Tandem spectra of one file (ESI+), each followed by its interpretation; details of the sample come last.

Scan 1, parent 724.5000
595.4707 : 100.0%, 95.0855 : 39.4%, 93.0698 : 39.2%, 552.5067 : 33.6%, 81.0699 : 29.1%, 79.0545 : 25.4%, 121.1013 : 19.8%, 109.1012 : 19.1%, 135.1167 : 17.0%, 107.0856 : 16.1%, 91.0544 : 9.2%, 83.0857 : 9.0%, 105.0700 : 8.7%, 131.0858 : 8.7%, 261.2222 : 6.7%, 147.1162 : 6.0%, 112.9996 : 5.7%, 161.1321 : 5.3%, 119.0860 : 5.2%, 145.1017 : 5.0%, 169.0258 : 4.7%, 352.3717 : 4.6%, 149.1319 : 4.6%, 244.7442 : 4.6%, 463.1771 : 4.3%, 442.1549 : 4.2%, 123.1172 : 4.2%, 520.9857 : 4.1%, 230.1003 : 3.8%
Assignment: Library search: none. Candidate ion formulas, none certain: C40H70NO10+ 0.81. Under C40H70NO10+: fragment formulas: 595.4707 C39H63O4+, 261.2222 C18H29O+, 161.1321 C12H17+, 149.1319 C11H17+, 147.1162 C11H15+, 145.1017 C11H13+, 135.1167 C10H15+, 131.0858 C10H11+, 123.1172 C9H15+, 121.1013 C9H13+, 119.0860 C9H11+, 109.1012 C8H13+, 107.0856 C8H11+, 105.0700 C8H9+, 95.0855 C7H11+, 93.0698 C7H9+, 91.0544 C7H7+, 83.0857 C6H11+, 81.0699 C6H9+, 79.0545 C6H7+. Observed at 5.3 min.

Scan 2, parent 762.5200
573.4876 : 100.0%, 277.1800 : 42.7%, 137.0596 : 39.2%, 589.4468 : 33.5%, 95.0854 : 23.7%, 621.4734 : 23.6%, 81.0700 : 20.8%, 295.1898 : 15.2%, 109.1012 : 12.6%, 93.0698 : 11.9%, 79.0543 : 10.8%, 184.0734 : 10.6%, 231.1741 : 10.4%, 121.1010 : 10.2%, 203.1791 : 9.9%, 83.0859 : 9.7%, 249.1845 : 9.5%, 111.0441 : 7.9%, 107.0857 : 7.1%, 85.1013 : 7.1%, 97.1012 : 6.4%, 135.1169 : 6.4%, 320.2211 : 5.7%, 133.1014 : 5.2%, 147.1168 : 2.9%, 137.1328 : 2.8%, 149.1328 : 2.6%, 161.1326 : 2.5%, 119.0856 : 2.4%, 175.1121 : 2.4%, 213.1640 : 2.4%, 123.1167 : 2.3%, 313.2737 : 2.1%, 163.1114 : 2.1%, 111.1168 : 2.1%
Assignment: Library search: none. Formula: undetermined. Fragments with one fitting formula: 135.1169 C10H15+, 133.1014 C10H13+, 121.1010 C9H13+, 111.0441 C6H7O2+, 109.1012 C8H13+, 107.0857 C8H11+, 97.1012 C7H13+, 95.0854 C7H11+, 93.0698 C7H9+, 85.1013 C6H13+, 83.0859 C6H11+, 81.0700 C6H9+, 79.0543 C6H7+. Observed at 5.3 min.

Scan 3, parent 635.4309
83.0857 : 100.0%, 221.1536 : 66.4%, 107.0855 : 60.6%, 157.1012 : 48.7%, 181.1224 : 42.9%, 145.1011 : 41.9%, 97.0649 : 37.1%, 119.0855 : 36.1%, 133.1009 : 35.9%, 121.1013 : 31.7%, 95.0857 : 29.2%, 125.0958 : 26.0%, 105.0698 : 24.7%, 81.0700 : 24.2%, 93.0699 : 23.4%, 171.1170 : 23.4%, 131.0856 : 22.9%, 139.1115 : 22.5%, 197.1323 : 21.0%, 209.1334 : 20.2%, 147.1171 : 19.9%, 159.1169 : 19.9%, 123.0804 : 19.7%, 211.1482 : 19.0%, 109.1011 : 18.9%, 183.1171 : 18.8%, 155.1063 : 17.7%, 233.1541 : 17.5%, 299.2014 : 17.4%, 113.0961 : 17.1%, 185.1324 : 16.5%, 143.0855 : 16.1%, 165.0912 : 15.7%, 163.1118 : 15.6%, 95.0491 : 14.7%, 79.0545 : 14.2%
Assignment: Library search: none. Candidate ion formulas, none certain: C40H59O6+ 0.67. If right, neutral C40H58O6, [M+H]+. Under C40H59O6+: fragment formulas: 299.2014 C20H27O2+, 233.1541 C15H21O2+, 221.1536 C14H21O2+, 211.1482 C16H19+, 209.1334 C16H17+, 197.1323 C15H17+, 185.1324 C14H17+, 183.1171 C14H15+, 181.1224 C11H17O2+, 171.1170 C13H15+, 165.0912 C10H13O2+, 163.1118 C11H15O+, 159.1169 C12H15+, 157.1012 C12H13+, 155.1063 C9H15O2+, 147.1171 C11H15+, 145.1011 C11H13+, 143.0855 C11H11+, 139.1115 C9H15O+, 133.1009 C10H13+, 131.0856 C10H11+, 125.0958 C8H13O+, 123.0804 C8H11O+, 121.1013 C9H13+, 119.0855 C9H11+, 113.0961 C7H13O+, 109.1011 C8H13+, 107.0855 C8H11+, 105.0698 C8H9+, 97.0649 C6H9O+, 95.0857 C7H11+, 95.0491 C6H7O+, 93.0699 C7H9+, 83.0857 C6H11+, 81.0700 C6H9+, 79.0545 C6H7+. Observed at 5.3 min.

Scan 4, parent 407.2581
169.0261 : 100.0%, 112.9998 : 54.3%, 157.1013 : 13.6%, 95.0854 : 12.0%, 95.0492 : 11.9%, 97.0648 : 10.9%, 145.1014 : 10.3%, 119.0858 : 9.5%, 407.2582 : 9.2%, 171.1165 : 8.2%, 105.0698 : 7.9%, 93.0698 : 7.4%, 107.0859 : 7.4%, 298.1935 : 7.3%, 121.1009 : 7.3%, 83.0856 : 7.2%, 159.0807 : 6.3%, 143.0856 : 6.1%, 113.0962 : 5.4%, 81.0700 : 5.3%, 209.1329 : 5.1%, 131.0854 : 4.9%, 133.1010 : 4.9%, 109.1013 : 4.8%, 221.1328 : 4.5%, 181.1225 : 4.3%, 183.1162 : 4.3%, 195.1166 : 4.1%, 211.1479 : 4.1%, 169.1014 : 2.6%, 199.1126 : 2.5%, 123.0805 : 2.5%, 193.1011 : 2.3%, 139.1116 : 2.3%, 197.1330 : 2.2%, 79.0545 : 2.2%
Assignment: Ion formula probably C27H35O3+. A better scan would help confirm this. Some main peaks are unassigned, so the spectrum may be mixed. Observed at 5.3 min.

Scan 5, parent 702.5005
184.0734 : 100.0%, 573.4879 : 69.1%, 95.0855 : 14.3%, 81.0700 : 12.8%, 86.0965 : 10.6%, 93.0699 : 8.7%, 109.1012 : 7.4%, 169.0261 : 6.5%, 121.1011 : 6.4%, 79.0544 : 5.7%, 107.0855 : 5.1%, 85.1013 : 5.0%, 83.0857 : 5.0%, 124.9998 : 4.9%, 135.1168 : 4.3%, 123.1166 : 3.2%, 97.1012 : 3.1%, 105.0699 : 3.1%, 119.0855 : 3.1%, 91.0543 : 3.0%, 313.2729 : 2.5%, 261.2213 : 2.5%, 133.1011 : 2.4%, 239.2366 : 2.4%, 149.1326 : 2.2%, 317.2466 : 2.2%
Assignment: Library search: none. Candidate ion formulas, none certain: C38H74NO6P2+ 0.26. Fragments with one fitting formula: 121.1011 C9H13+, 109.1012 C8H13+, 107.0855 C8H11+, 95.0855 C7H11+, 93.0699 C7H9+, 86.0965 C5H12N+, 85.1013 C6H13+, 81.0700 C6H9+, 79.0544 C6H7+. Observed at 5.3 min.

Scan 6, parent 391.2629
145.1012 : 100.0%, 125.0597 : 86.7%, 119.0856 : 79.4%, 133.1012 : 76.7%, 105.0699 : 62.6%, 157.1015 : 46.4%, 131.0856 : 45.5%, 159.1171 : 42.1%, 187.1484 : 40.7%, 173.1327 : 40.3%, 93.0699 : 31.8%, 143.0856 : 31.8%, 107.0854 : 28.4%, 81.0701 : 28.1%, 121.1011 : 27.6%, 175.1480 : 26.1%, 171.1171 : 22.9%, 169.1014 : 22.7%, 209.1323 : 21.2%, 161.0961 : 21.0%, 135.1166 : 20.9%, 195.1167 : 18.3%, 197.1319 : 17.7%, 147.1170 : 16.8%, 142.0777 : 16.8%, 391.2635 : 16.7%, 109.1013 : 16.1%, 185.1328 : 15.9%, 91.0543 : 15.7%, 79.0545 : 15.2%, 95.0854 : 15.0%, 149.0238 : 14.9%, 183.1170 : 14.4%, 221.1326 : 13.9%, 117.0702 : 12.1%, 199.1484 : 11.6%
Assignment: Ion formula probably C27H35O2+. A better scan would help confirm this. (p = 0.76). Observed at 5.3 min.
Peak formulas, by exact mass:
- 79.0545 = C6H7+
- 81.0701 = C6H9+
- 91.0543 = C7H7+
- 93.0699 = C7H9+
- 95.0854 = C7H11+
- 105.0699 = C8H9+
- 107.0854 = C8H11+
- 109.1013 = C8H13+
- 117.0702 = C9H9+
- 119.0856 = C9H11+
- 121.1011 = C9H13+
- 125.0597 = C7H9O2+
- 131.0856 = C10H11+
- 133.1012 = C10H13+
- 135.1166 = C10H15+
- 142.0777 = C11H10+•
- 143.0856 = C11H11+
- 145.1012 = C11H13+
- 147.1170 = C11H15+
- 157.1015 = C12H13+
- 159.1171 = C12H15+
- 161.0961 = C11H13O+
- 169.1014 = C13H13+
- 171.1171 = C13H15+
- 173.1327 = C13H17+
- 175.1480 = C13H19+
- 183.1170 = C14H15+
- 185.1328 = C14H17+
- 187.1484 = C14H19+
- 195.1167 = C15H15+
- 197.1319 = C15H17+
- 199.1484 = C15H19+
- 209.1323 = C16H17+
- 221.1326 = C17H17+
- 391.2635 = precursor

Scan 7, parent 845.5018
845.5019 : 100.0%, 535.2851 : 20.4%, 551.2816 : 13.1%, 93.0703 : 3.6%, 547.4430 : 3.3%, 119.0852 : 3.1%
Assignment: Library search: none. Formula: undetermined. Fragments with one fitting formula: 119.0852 C9H11+, 93.0703 C7H9+. Observed at 5.3 min.

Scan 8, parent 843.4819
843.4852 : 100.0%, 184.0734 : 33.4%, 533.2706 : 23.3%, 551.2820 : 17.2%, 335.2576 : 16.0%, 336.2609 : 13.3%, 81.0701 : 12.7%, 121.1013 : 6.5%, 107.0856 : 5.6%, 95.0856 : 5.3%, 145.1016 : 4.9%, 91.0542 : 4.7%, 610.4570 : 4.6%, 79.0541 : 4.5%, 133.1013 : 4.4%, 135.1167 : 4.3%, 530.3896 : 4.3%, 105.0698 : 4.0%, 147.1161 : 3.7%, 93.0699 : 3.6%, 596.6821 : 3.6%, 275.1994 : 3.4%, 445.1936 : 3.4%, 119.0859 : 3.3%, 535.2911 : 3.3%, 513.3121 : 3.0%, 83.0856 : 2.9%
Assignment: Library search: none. Formula: undetermined. Fragments with one fitting formula: 145.1016 C11H13+, 135.1167 C10H15+, 133.1013 C10H13+, 121.1013 C9H13+, 119.0859 C9H11+, 107.0856 C8H11+, 105.0698 C8H9+, 95.0856 C7H11+, 93.0699 C7H9+, 91.0542 C7H7+, 83.0856 C6H11+, 81.0701 C6H9+, 79.0541 C6H7+. Observed at 5.3 min.

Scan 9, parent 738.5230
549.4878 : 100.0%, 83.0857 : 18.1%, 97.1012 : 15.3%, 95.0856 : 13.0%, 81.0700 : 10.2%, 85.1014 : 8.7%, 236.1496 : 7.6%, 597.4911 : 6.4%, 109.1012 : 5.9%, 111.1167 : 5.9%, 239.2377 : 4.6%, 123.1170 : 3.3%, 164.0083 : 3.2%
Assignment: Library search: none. Formula: undetermined. Fragments with one fitting formula: 111.1167 C8H15+, 109.1012 C8H13+, 97.1012 C7H13+, 95.0856 C7H11+, 85.1014 C6H13+, 83.0857 C6H11+, 81.0700 C6H9+. Observed at 5.3 min.

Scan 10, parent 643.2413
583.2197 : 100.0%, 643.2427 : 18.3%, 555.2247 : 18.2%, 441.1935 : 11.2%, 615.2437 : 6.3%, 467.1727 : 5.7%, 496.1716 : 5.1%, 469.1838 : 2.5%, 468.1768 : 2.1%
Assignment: C34H35N4O9+; most likely C34H34N4O9 as [M+H]+. No structure assigned. (p = 0.84). Observed at 5.4 min.
Peak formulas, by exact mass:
- 441.1935 = C26H25N4O3+
- 467.1727 = C27H23N4O4+
- 496.1716 = C25H26N3O8+
- 555.2247 = C31H31N4O6+ (loss of C3H4O3)
- 583.2197 = C32H31N4O7+ (loss of C2H4O2)
- 615.2437 = C33H35N4O8+ (loss of CO)
- 643.2427 = precursor

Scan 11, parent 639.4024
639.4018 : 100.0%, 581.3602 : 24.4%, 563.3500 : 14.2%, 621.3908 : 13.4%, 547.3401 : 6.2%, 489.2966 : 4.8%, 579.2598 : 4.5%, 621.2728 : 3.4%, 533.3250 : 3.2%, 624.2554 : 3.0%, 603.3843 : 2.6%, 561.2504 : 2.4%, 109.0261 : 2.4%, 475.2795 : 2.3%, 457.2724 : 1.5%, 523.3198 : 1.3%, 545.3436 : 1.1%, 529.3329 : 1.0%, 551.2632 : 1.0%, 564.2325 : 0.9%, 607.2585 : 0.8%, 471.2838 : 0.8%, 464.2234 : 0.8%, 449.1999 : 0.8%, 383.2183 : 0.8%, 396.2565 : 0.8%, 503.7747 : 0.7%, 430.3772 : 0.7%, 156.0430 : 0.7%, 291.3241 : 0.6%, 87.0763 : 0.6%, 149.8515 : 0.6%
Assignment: C40H56NaO5+; most likely C40H56O5 as [M+Na]+. No structure assigned. This ion alone may not settle the call. (p = 0.75). Observed at 5.4 min.
Peak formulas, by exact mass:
- 109.0261 = C4H6NaO2+
- 489.2966 = C30H42NaO4+
- 523.3198 = C34H44NaO3+
- 529.3329 = C35H45O4+
- 621.3908 = C40H54NaO4+ (loss of H2O)
- 639.4018 = precursor

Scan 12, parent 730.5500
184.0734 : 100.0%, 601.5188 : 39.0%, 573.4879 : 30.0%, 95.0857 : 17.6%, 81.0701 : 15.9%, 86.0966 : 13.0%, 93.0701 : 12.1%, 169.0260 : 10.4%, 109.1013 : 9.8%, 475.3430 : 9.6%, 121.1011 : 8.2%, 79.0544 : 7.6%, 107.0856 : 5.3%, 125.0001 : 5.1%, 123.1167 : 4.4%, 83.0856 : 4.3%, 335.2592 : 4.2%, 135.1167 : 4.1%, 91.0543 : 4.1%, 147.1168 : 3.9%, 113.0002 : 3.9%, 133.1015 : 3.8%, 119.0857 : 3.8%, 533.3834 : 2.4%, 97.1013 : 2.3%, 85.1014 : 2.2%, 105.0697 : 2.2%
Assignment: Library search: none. Formula: undetermined. Fragments with one fitting formula: 121.1011 C9H13+, 109.1013 C8H13+, 107.0856 C8H11+, 95.0857 C7H11+, 93.0701 C7H9+, 86.0966 C5H12N+, 81.0701 C6H9+, 79.0544 C6H7+. Observed at 5.4 min.

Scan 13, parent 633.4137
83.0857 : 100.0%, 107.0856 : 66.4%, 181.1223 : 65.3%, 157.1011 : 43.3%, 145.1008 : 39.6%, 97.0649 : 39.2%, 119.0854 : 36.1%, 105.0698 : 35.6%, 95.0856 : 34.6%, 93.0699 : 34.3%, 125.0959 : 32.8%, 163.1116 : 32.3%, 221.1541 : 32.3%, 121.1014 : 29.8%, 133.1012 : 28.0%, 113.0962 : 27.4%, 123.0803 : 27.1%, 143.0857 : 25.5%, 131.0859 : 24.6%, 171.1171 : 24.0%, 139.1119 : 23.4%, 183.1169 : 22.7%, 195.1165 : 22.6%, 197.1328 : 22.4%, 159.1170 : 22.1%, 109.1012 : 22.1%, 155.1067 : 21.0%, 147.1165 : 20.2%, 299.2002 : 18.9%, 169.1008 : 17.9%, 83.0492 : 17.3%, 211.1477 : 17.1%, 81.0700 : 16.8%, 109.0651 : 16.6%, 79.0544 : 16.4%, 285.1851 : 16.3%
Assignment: Ion formula probably C40H57O6+. A better scan would help confirm this. (p = 0.78). Observed at 5.5 min.
Peak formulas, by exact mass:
- 79.0544 = C6H7+
- 81.0700 = C6H9+
- 83.0492 = C5H7O+
- 83.0857 = C6H11+
- 93.0699 = C7H9+
- 95.0856 = C7H11+
- 97.0649 = C6H9O+
- 105.0698 = C8H9+
- 107.0856 = C8H11+
- 109.0651 = C7H9O+
- 109.1012 = C8H13+
- 113.0962 = C7H13O+
- 119.0854 = C9H11+
- 121.1014 = C9H13+
- 123.0803 = C8H11O+
- 125.0959 = C8H13O+
- 131.0859 = C10H11+
- 133.1012 = C10H13+
- 139.1119 = C9H15O+
- 143.0857 = C11H11+
- 145.1008 = C11H13+
- 147.1165 = C11H15+
- 155.1067 = C9H15O2+
- 157.1011 = C12H13+
- 159.1170 = C12H15+
- 163.1116 = C11H15O+
- 169.1008 = C13H13+
- 171.1171 = C13H15+
- 181.1223 = C11H17O2+
- 183.1169 = C14H15+
- 195.1165 = C15H15+
- 197.1328 = C15H17+
- 211.1477 = C16H19+
- 221.1541 = C14H21O2+
- 285.1851 = C19H25O2+
- 299.2002 = C20H27O2+

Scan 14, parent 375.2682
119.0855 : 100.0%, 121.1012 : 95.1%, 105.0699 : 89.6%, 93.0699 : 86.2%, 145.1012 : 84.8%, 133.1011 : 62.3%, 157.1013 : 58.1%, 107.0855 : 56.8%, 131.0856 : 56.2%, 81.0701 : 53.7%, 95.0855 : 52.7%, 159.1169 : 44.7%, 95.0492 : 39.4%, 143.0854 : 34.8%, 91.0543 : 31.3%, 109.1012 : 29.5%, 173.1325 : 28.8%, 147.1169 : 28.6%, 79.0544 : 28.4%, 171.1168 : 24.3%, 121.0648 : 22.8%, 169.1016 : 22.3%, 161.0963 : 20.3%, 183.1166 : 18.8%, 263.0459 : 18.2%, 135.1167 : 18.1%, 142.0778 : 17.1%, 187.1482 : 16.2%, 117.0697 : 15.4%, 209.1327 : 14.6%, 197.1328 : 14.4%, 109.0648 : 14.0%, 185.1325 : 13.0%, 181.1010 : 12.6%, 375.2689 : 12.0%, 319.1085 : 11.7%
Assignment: Ion formula probably C27H35O+. (p = 0.74). Observed at 5.5 min.
Candidates, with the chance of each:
- 3-hydroxy-10'-apo-alpha-carotenal, CC(C=CC=O)=CC=CC=C(C)C=CC=C(C)C=CC1C(C)=CC(O)CC1(C)C as [M+H-H2O]+: 0.13
- CC(C=CC=O)=CC=CC=C(C)C=CC=C(C)C=CC1C(C)=CC=CC1(C)C as [M+H]+ (in silico): 0.09
- none of these: 0.78
Peak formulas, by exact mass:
- 79.0544 = C6H7+
- 81.0701 = C6H9+
- 91.0543 = C7H7+
- 93.0699 = C7H9+
- 95.0492 = C6H7O+
- 95.0855 = C7H11+
- 105.0699 = C8H9+
- 107.0855 = C8H11+
- 109.0648 = C7H9O+
- 109.1012 = C8H13+
- 117.0697 = C9H9+
- 119.0855 = C9H11+
- 121.0648 = C8H9O+
- 121.1012 = C9H13+
- 131.0856 = C10H11+
- 133.1011 = C10H13+
- 135.1167 = C10H15+
- 142.0778 = C11H10+•
- 143.0854 = C11H11+
- 145.1012 = C11H13+
- 147.1169 = C11H15+
- 157.1013 = C12H13+
- 159.1169 = C12H15+
- 161.0963 = C11H13O+
- 169.1016 = C13H13+
- 171.1168 = C13H15+
- 173.1325 = C13H17+
- 181.1010 = C14H13+
- 183.1166 = C14H15+
- 185.1325 = C14H17+
- 187.1482 = C14H19+
- 197.1328 = C15H17+
- 209.1327 = C16H17+
- 375.2689 = precursor

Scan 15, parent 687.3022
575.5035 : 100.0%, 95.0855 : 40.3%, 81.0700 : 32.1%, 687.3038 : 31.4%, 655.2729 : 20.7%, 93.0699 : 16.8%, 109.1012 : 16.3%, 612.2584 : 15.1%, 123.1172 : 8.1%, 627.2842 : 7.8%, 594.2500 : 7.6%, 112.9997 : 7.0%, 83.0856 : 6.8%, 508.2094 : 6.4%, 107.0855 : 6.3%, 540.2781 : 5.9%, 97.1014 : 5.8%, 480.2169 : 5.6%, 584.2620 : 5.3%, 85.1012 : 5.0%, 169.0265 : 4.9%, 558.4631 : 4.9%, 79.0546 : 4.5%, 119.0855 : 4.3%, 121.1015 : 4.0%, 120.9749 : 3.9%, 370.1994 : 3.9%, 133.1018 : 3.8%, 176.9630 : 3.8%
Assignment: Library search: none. Formula: undetermined. Fragments with one fitting formula: 123.1172 C9H15+, 109.1012 C8H13+, 107.0855 C8H11+, 97.1014 C7H13+, 95.0855 C7H11+, 93.0699 C7H9+, 83.0856 C6H11+, 81.0700 C6H9+. Observed at 5.5 min.

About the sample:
Organism or sample type: Cucumis melo (melon)
Acquired on: Q Exactive
Study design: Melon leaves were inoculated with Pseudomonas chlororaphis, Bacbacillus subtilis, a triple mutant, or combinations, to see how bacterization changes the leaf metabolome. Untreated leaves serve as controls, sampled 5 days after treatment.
Material: leaves
Treatment: untreated control
Time: 5 days
Project: bacterized leaves
Repository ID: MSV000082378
